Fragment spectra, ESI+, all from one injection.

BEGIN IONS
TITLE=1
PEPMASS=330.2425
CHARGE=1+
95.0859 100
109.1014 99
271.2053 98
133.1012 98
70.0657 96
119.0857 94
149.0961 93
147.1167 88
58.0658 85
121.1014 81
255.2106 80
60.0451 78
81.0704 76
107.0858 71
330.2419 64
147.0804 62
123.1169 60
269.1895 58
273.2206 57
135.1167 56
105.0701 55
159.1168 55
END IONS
Best ion formula, uncertain: C21H32NO2+. Estimated probability 0.65. RT 6.3 min.
Peaks: m/z 330.2419 precursor; m/z 273.2206 C19H29O+ loss of C2H3NO; m/z 271.2053 C19H27O+ loss of C2H5NO; m/z 269.1895 C19H25O+ loss of C2H7NO; m/z 255.2106 C19H27+ loss of C2H5NO2; m/z 149.0961 C10H13O+; m/z 147.0804 C10H11O+; m/z 119.0857 C9H11+; m/z 109.1014 C8H13+; m/z 107.0858 C8H11+; m/z 105.0701 C8H9+; m/z 95.0859 C7H11+; m/z 81.0704 C6H9+; m/z 70.0657 C4H8N+; m/z 60.0451 C2H6NO+; m/z 58.0658 C3H8N+

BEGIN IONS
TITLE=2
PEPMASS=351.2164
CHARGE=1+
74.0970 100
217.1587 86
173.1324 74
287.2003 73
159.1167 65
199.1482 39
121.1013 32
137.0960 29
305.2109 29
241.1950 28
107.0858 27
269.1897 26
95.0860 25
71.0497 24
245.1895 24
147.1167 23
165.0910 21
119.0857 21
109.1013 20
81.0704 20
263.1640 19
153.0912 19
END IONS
C20H31O5+; most likely C20H30O5 as [M+H]+. No structure assigned. Estimated probability 0.94. RT 6.4 min.
Peaks: m/z 305.2109 C19H29O3+ loss of CH2O2; m/z 287.2003 C19H27O2+ loss of CH2O2 + H2O; m/z 269.1897 C19H25O+ loss of CH6O4; m/z 263.1640 C16H23O3+ loss of C4H8O2; m/z 245.1895 C17H25O+; m/z 241.1950 C18H25+; m/z 217.1587 C15H21O+; m/z 199.1482 C15H19+; m/z 165.0910 C10H13O2+; m/z 153.0912 C9H13O2+; m/z 137.0960 C9H13O+; m/z 119.0857 C9H11+; m/z 109.1013 C8H13+; m/z 107.0858 C8H11+; m/z 95.0860 C7H11+; m/z 81.0704 C6H9+; m/z 71.0497 C4H7O+

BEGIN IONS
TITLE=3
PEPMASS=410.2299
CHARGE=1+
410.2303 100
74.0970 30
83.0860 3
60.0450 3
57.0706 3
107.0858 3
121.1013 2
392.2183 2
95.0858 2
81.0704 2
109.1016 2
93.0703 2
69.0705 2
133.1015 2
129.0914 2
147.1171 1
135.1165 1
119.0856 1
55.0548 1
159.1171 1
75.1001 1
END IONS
Best ion formula, uncertain: C23H33NNaO4+. Another ion of the same compound would help confirm this. Estimated probability 0.87. RT 6.4 min.
Peaks: m/z 410.2303 precursor; m/z 129.0914 C7H13O2+; m/z 119.0856 C9H11+; m/z 109.1016 C8H13+; m/z 107.0858 C8H11+; m/z 95.0858 C7H11+; m/z 93.0703 C7H9+; m/z 83.0860 C6H11+; m/z 81.0704 C6H9+; m/z 74.0970 C4H12N+; m/z 69.0705 C5H9+; m/z 60.0450 C2H6NO+; m/z 57.0706 C4H9+; m/z 55.0548 C4H7+

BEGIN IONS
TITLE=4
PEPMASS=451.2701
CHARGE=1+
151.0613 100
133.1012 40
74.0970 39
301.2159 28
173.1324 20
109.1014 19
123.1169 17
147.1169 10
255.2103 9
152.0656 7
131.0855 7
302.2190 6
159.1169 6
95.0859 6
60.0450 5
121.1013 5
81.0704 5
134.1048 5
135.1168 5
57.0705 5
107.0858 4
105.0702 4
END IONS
Fragments with one fitting formula: 151.0613 C6H7N4O+, 109.1014 C8H13+, 95.0859 C7H11+. No confident formula. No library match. RT 6.4 min.

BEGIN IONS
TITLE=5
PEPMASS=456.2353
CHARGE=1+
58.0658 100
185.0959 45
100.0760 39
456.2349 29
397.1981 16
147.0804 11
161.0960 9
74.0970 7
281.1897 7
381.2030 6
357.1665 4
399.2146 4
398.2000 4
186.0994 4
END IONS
Best ion formula, uncertain: C24H35NNaO6+. Another ion of the same compound would help confirm this. Estimated probability 0.55. RT 6.4 min.
Peaks: m/z 456.2349 precursor; m/z 399.2146 C22H32NaO5+ loss of C2H3NO; m/z 397.1981 C22H30NaO5+ loss of C2H5NO; m/z 381.2030 C22H30NaO4+ loss of C2H5NO2; m/z 281.1897 C20H25O+; m/z 185.0959 C13H13O+; m/z 161.0960 C11H13O+; m/z 147.0804 C10H11O+; m/z 100.0760 C5H10NO+; m/z 74.0970 C4H12N+; m/z 58.0658 C3H8N+

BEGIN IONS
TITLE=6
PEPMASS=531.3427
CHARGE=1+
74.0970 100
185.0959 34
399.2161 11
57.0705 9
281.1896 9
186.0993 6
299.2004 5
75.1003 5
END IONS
Best ion formula, uncertain: C33H48NaO4+. Another ion of the same compound would help confirm this. Some main peaks are unassigned, so the spectrum may be mixed. RT 6.5 min.

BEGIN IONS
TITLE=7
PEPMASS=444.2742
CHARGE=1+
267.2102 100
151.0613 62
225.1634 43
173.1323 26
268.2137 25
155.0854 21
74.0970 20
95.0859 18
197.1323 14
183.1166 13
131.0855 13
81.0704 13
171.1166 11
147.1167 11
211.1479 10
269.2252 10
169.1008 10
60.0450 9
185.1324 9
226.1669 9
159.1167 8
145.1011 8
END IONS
Best ion formula, uncertain: C26H38NO5+. Estimated probability 0.79. RT 6.5 min.
Peaks: m/z 267.2102 C20H27+; m/z 225.1634 C17H21+; m/z 211.1479 C16H19+; m/z 197.1323 C15H17+; m/z 183.1166 C14H15+; m/z 169.1008 C13H13+; m/z 155.0854 C12H11+; m/z 95.0859 C7H11+; m/z 81.0704 C6H9+; m/z 74.0970 C4H12N+; m/z 60.0450 C2H6NO+

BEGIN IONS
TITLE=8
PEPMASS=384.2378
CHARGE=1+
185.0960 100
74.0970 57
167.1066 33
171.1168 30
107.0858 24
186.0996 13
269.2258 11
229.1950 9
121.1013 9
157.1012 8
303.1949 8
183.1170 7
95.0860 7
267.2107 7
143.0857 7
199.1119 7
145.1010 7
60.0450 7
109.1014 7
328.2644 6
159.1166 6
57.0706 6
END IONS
Ion formula C20H34NO6+; adduct and structure open. This scan alone may not settle the call. Estimated probability 0.97. RT 6.5 min.
Peaks: m/z 303.1949 C19H27O3+ loss of CH7NO3; m/z 229.1950 C17H25+; m/z 199.1119 C14H15O+; m/z 185.0960 C13H13O+; m/z 183.1170 C14H15+; m/z 167.1066 C10H15O2+; m/z 143.0857 C11H11+; m/z 109.1014 C8H13+; m/z 107.0858 C8H11+; m/z 95.0860 C7H11+; m/z 57.0706 C4H9+

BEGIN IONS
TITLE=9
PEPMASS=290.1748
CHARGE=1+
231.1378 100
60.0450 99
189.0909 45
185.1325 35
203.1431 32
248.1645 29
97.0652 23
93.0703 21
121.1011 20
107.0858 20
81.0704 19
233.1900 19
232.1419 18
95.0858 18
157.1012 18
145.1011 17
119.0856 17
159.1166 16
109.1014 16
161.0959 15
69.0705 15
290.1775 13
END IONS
Best ion formula, uncertain: C17H24NO3+. Estimated probability 0.86. RT 6.5 min.
Peaks: m/z 290.1775 precursor; m/z 248.1645 C15H22NO2+ loss of C2H2O; m/z 231.1378 C15H19O2+ loss of C2H5NO; m/z 203.1431 C14H19O+ loss of C3H5NO2; m/z 189.0909 C12H13O2+; m/z 161.0959 C11H13O+; m/z 119.0856 C9H11+; m/z 109.1014 C8H13+; m/z 107.0858 C8H11+; m/z 97.0652 C6H9O+; m/z 95.0858 C7H11+; m/z 93.0703 C7H9+; m/z 81.0704 C6H9+; m/z 69.0705 C5H9+; m/z 60.0450 C2H6NO+

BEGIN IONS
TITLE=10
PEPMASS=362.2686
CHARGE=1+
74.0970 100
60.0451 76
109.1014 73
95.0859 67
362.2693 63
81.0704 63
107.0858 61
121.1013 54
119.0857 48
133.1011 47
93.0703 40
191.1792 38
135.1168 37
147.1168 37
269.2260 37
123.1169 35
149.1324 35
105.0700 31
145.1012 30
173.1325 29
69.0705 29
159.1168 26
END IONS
Ion formula C22H36NO3+; adduct and structure open. This scan alone may not settle the call. Estimated probability 0.97. RT 6.5 min.
Peaks: m/z 362.2693 precursor; m/z 269.2260 C20H29+ loss of C2H7NO3; m/z 191.1792 C14H23+; m/z 119.0857 C9H11+; m/z 109.1014 C8H13+; m/z 107.0858 C8H11+; m/z 105.0700 C8H9+; m/z 95.0859 C7H11+; m/z 93.0703 C7H9+; m/z 81.0704 C6H9+; m/z 69.0705 C5H9+

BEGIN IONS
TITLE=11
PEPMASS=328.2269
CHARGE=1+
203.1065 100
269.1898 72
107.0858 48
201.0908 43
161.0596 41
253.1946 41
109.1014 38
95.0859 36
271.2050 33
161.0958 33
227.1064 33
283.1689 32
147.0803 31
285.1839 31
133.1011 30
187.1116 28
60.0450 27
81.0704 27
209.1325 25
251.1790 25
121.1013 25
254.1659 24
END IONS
Best ion formula, uncertain: C21H30NO2+. Another ion of the same compound would help confirm this. Estimated probability 0.90. RT 6.5 min.
Peaks: m/z 283.1689 C19H23O2+ loss of C2H7N; m/z 271.2050 C19H27O+ loss of C2H3NO; m/z 269.1898 C19H25O+ loss of C2H5NO; m/z 254.1659 C18H22O+•; m/z 253.1946 C19H25+ loss of C2H5NO2; m/z 251.1790 C19H23+ loss of C2H7NO2; m/z 227.1064 C15H15O2+; m/z 209.1325 C16H17+; m/z 203.1065 C13H15O2+; m/z 201.0908 C13H13O2+; m/z 187.1116 C13H15O+; m/z 161.0958 C11H13O+; m/z 161.0596 C10H9O2+; m/z 147.0803 C10H11O+; m/z 109.1014 C8H13+; m/z 107.0858 C8H11+; m/z 95.0859 C7H11+; m/z 81.0704 C6H9+; m/z 60.0450 C2H6NO+

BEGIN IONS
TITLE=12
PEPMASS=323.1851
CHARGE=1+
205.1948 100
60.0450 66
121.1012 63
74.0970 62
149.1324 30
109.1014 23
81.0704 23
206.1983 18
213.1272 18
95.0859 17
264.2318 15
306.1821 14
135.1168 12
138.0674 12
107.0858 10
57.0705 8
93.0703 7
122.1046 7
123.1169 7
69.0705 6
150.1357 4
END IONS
Best ion formula, uncertain: C18H27O5+. Estimated probability 0.78. RT 6.5 min.
Peaks: m/z 306.1821 C18H26O4+•; m/z 213.1272 C15H17O+; m/z 205.1948 C15H25+; m/z 138.0674 C8H10O2+•; m/z 109.1014 C8H13+; m/z 107.0858 C8H11+; m/z 95.0859 C7H11+; m/z 93.0703 C7H9+; m/z 81.0704 C6H9+; m/z 69.0705 C5H9+; m/z 57.0705 C4H9+

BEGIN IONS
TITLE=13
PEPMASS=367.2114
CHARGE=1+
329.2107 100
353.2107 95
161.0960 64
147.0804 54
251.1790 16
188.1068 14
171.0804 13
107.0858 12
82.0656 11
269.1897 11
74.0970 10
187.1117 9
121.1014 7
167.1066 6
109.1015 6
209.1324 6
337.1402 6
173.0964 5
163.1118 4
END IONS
Ion formula C20H31O6+; adduct and structure open. This scan alone may not settle the call. Some main peaks are unassigned, so the spectrum may be mixed. RT 6.5 min.

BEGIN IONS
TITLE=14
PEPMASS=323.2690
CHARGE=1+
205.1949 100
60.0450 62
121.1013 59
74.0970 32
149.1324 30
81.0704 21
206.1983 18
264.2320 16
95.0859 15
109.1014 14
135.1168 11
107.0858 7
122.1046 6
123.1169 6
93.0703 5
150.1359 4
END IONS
Fragments with one fitting formula: 109.1014 C8H13+, 107.0858 C8H11+, 95.0859 C7H11+, 81.0704 C6H9+. No confident formula. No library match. RT 6.5 min.

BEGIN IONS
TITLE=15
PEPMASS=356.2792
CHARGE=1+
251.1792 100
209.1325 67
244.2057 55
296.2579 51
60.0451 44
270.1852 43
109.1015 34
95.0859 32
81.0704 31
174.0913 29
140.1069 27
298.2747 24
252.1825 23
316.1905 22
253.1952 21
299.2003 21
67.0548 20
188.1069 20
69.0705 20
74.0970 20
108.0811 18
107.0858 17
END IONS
Best ion formula, uncertain: C20H38NO4+. Estimated probability 0.65. RT 6.5 min.
Peaks: m/z 298.2747 C18H36NO2+ loss of C2H2O2; m/z 296.2579 C18H34NO2+ loss of C2H4O2; m/z 253.1952 C19H25+; m/z 244.2057 C17H26N+; m/z 188.1069 C12H14NO+; m/z 174.0913 C11H12NO+; m/z 140.1069 C8H14NO+; m/z 109.1015 C8H13+; m/z 108.0811 C7H10N+; m/z 107.0858 C8H11+; m/z 95.0859 C7H11+; m/z 81.0704 C6H9+; m/z 74.0970 C4H12N+; m/z 69.0705 C5H9+; m/z 67.0548 C5H7+; m/z 60.0451 C2H6NO+

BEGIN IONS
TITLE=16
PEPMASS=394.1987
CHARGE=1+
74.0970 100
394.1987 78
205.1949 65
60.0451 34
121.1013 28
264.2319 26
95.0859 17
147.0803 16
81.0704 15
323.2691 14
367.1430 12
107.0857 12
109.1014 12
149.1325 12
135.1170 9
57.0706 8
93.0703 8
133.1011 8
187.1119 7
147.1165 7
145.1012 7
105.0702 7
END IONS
Fragments with one fitting formula: 147.0803 C10H11O+, 109.1014 C8H13+, 107.0857 C8H11+, 105.0702 C8H9+, 95.0859 C7H11+, 93.0703 C7H9+, 81.0704 C6H9+, 74.0970 C4H12N+. No confident formula. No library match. RT 6.5 min.

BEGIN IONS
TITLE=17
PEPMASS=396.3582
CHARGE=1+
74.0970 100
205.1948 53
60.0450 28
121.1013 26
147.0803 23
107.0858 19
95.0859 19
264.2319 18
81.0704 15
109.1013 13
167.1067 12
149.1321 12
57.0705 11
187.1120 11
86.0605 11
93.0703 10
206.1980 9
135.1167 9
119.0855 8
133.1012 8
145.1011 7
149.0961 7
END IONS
Fragments with one fitting formula: 149.0961 C10H13O+, 147.0803 C10H11O+, 119.0855 C9H11+, 109.1013 C8H13+, 107.0858 C8H11+, 95.0859 C7H11+, 93.0703 C7H9+, 86.0605 C4H8NO+, 81.0704 C6H9+, 74.0970 C4H12N+. No confident formula. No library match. RT 6.5 min.

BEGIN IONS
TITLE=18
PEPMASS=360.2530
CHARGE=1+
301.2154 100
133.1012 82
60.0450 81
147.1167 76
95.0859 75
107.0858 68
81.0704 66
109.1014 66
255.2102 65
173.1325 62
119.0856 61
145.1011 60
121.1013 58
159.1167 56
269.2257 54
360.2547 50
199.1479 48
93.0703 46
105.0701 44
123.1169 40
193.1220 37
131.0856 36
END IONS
C22H34NO3+; most likely C22H33NO3 as [M+H]+. No structure assigned. Class: Prenol lipids. Estimated probability 0.83. RT 6.6 min.
Peaks: m/z 360.2547 precursor; m/z 269.2257 C20H29+ loss of C2H5NO3; m/z 255.2102 C19H27+; m/z 199.1479 C15H19+; m/z 193.1220 C12H17O2+; m/z 119.0856 C9H11+; m/z 109.1014 C8H13+; m/z 107.0858 C8H11+; m/z 105.0701 C8H9+; m/z 95.0859 C7H11+; m/z 93.0703 C7H9+; m/z 81.0704 C6H9+; m/z 60.0450 C2H6NO+

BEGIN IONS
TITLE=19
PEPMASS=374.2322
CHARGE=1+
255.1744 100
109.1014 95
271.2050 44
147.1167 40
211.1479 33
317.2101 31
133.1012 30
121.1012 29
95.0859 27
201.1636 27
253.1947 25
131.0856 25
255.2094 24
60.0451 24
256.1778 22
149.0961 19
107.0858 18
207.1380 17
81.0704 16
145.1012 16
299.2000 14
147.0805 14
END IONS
C22H32NO4+; most likely C22H31NO4 as [M+H]+. No structure assigned. Estimated probability 0.78. RT 6.6 min.
Peaks: m/z 299.2000 C20H27O2+ loss of C2H5NO2; m/z 271.2050 C19H27O+; m/z 255.1744 C18H23O+; m/z 253.1947 C19H25+; m/z 211.1479 C16H19+; m/z 207.1380 C13H19O2+; m/z 201.1636 C15H21+; m/z 149.0961 C10H13O+; m/z 147.0805 C10H11O+; m/z 109.1014 C8H13+; m/z 107.0858 C8H11+; m/z 95.0859 C7H11+; m/z 81.0704 C6H9+; m/z 60.0451 C2H6NO+

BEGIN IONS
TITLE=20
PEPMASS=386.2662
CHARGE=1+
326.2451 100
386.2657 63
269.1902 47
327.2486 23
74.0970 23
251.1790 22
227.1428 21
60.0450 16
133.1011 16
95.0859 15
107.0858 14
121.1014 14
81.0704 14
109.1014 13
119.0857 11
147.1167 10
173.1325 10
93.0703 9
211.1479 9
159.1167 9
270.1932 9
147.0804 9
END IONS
C22H37NNaO3+; most likely C22H37NO3 as [M+Na]+. No structure assigned. Estimated probability 0.88. RT 6.6 min.
Peaks: m/z 386.2657 precursor; m/z 326.2451 C20H33NNaO+ loss of C2H4O2; m/z 269.1902 C19H25O+; m/z 251.1790 C19H23+; m/z 211.1479 C16H19+; m/z 147.0804 C10H11O+; m/z 119.0857 C9H11+; m/z 109.1014 C8H13+; m/z 107.0858 C8H11+; m/z 95.0859 C7H11+; m/z 93.0703 C7H9+; m/z 81.0704 C6H9+; m/z 74.0970 C4H12N+; m/z 60.0450 C2H6NO+

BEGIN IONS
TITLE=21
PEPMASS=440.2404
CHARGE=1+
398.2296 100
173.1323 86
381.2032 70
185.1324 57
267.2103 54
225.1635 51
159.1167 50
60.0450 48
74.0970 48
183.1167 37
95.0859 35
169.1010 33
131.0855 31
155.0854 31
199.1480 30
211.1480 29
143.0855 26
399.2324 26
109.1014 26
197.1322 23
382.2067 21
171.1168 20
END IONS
Best ion formula, uncertain: C24H35NNaO5+. Another ion of the same compound would help confirm this. Estimated probability 0.57. RT 6.6 min.
Peaks: m/z 398.2296 C22H33NNaO4+ loss of C2H2O; m/z 381.2032 C22H30NaO4+ loss of C2H5NO; m/z 267.2103 C20H27+; m/z 225.1635 C17H21+; m/z 211.1480 C16H19+; m/z 199.1480 C15H19+; m/z 197.1322 C15H17+; m/z 183.1167 C14H15+; m/z 169.1010 C13H13+; m/z 155.0854 C12H11+; m/z 143.0855 C11H11+; m/z 109.1014 C8H13+; m/z 95.0859 C7H11+; m/z 74.0970 C4H12N+; m/z 60.0450 C2H6NO+

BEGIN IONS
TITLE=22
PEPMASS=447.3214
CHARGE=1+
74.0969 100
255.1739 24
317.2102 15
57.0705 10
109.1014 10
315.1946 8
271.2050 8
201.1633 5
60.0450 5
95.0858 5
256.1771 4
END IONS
Candidate ion formulas, none certain: C26H43N2O4+, score 0.61. If right, neutral C26H42N2O4, [M+H]+. Assuming C26H43N2O4+: peaks explained: 271.2050 C19H27O+, 255.1739 C18H23O+, 201.1633 C15H21+, 109.1014 C8H13+, 95.0858 C7H11+, 74.0969 C4H12N+, 60.0450 C2H6NO+, 57.0705 C4H9+. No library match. RT 6.6 min.

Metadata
Source given for the study: environmental samples
Mass spectrometer: Q Exactive HF
Preparation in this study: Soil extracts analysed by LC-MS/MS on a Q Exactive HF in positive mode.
Method: positive mode LC-MS/MS, Q Exactive HF
Setting: forest
Material: forest soil
Study: Tuebingen Forest Soil Meta-Metabolome
